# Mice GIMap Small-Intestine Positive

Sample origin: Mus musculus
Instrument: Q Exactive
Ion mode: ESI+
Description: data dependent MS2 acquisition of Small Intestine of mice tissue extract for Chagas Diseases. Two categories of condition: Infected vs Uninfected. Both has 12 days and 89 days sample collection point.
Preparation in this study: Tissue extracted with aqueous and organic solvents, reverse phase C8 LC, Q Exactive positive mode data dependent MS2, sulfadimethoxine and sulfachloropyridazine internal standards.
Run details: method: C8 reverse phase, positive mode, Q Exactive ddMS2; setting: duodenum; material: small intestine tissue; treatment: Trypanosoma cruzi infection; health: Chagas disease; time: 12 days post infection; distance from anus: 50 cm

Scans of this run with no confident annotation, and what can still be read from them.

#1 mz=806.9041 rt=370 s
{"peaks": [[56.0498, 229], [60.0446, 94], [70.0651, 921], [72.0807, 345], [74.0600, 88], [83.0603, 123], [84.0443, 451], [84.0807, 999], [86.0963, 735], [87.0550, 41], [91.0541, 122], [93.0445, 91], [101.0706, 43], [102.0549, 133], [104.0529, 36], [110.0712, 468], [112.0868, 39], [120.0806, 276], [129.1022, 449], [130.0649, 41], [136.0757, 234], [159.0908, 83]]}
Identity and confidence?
By mass alone: 136.0757 C8H10NO+, 129.1022 C6H13N2O+, 120.0806 C8H10N+, 110.0712 C5H8N3+, 102.0549 C4H8NO2+, 93.0445 C5H5N2+, 91.0541 C7H7+, 86.0963 C5H12N+, 84.0807 C5H10N+, 84.0443 C4H6NO+, 83.0603 C4H7N2+, 74.0600 C3H8NO+, 72.0807 C4H10N+, 70.0651 C4H8N+, 60.0446 C2H6NO+, 56.0498 C3H6N+. No confident formula. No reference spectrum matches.

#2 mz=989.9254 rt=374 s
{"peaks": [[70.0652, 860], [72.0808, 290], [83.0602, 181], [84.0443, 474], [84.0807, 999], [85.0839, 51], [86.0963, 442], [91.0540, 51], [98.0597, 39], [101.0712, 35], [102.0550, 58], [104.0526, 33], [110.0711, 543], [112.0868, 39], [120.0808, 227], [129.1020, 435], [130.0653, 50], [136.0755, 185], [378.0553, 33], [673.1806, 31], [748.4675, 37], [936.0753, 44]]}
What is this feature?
By mass alone: 136.0755 C8H10NO+, 129.1020 C6H13N2O+, 120.0808 C8H10N+, 110.0711 C5H8N3+, 102.0550 C4H8NO2+, 91.0540 C7H7+, 86.0963 C5H12N+, 84.0807 C5H10N+, 84.0443 C4H6NO+, 83.0602 C4H7N2+, 72.0808 C4H10N+, 70.0652 C4H8N+. No confident formula. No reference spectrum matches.

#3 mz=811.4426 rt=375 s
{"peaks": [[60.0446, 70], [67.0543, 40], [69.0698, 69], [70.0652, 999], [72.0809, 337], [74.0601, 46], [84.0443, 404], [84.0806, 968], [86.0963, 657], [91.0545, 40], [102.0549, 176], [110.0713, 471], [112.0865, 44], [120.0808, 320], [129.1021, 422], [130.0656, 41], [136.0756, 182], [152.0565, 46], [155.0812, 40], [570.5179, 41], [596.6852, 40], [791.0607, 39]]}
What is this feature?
By mass alone: 136.0756 C8H10NO+, 129.1021 C6H13N2O+, 120.0808 C8H10N+, 110.0713 C5H8N3+, 102.0549 C4H8NO2+, 86.0963 C5H12N+, 84.0806 C5H10N+, 84.0443 C4H6NO+, 72.0809 C4H10N+, 70.0652 C4H8N+, 69.0698 C5H9+, 60.0446 C2H6NO+. No confident formula. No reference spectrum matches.

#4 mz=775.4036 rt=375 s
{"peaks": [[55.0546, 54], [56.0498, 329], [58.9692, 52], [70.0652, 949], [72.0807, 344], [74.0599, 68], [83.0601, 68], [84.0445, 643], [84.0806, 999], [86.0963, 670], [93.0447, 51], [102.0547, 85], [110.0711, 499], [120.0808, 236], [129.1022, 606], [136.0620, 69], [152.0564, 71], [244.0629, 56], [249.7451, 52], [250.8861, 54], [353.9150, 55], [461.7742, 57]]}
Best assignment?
By mass alone: 129.1022 C6H13N2O+, 120.0808 C8H10N+, 110.0711 C5H8N3+, 102.0547 C4H8NO2+, 93.0447 C5H5N2+, 86.0963 C5H12N+, 84.0806 C5H10N+, 84.0445 C4H6NO+, 83.0601 C4H7N2+, 74.0599 C3H8NO+, 72.0807 C4H10N+, 70.0652 C4H8N+, 56.0498 C3H6N+, 55.0546 C4H7+. No confident formula. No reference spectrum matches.

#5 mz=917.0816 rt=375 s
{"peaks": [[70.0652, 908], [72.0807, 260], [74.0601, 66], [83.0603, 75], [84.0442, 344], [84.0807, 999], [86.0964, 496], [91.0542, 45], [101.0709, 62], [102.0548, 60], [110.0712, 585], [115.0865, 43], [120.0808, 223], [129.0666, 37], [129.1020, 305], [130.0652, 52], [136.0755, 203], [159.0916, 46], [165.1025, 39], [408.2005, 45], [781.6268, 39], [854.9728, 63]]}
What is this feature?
By mass alone: 136.0755 C8H10NO+, 130.0652 C9H8N+, 129.1020 C6H13N2O+, 120.0808 C8H10N+, 110.0712 C5H8N3+, 102.0548 C4H8NO2+, 101.0709 C4H9N2O+, 86.0964 C5H12N+, 84.0807 C5H10N+, 84.0442 C4H6NO+, 83.0603 C4H7N2+, 74.0601 C3H8NO+, 72.0807 C4H10N+, 70.0652 C4H8N+. No confident formula. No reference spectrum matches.

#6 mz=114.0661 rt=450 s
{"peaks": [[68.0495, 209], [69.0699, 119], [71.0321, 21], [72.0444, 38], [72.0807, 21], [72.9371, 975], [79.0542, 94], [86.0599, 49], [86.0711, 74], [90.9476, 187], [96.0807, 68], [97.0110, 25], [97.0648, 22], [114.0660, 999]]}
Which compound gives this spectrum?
Best ion formula, uncertain: C4H8N3O+.
